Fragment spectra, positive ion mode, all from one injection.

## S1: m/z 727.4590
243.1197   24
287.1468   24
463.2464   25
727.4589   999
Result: C37H68NaO12+; most likely C37H68O12 as [M+Na]+. No structure assigned. tR 6.2 min.
Assigned peaks: m/z 727.4589 C37H68NaO12+ (precursor) | m/z 243.1197 C10H20NaO5+
Structure candidates for C37H68O12 [M+Na]+, most likely first: CCCCCCCCCc1ccc(OCCOCCOCCOCCOCCOCCOCCOCCOCCOCCOCCO)cc1, p=43% | other, p=57%

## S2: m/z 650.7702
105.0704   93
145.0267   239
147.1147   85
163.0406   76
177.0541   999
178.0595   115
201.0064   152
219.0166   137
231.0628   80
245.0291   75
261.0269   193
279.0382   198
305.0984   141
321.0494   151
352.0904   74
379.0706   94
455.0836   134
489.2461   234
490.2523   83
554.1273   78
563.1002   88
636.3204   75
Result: Small ions: 105.0704 C8H9+. tR 4.1 min.

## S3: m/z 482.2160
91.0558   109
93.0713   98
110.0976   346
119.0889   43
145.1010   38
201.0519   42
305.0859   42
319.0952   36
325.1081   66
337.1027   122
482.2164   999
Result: Small ions: 145.1010 C11H13+, 110.0976 C7H12N+. tR 3.3 min.

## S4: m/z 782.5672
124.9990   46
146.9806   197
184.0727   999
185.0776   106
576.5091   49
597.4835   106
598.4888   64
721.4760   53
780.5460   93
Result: Ion formula probably C44H81NO8P+. Likely class: Glycerophospholipids. tR 8.1 min.
Assigned peaks: m/z 576.5091 C33H71NO4P+ | m/z 184.0727 C5H15NO4P+ | m/z 124.9990 C2H6O4P+

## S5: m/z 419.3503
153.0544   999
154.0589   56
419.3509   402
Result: C27H47O3+; most likely C27H46O3 as [M+H]+. No structure assigned. A better scan would help confirm this. tR 9.2 min.
Assigned peaks: m/z 419.3509 C27H47O3+ (precursor) | m/z 153.0544 C8H9O3+
Structure candidates for C27H46O3 [M+H]+, most likely first: CCCCCCCCCCCCCCCCCCCCC1=CC(=O)C=C(OC)C1=O (in silico), p=7% | COc1c(O)cc(O)cc1CCC(C)CCCC(C)CCCC(C)CCC=C(C)C, p=3% | other, p=90%

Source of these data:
Source: Capsicum annuum
Mass spectrometer: maXis
Material: stem
Method: maXis QTOF, C18, positive mode
Title: 3D Nightshade MaXis
Keywords: Plant, Metabolomics, Untargeted Metabolomics, Nightshade
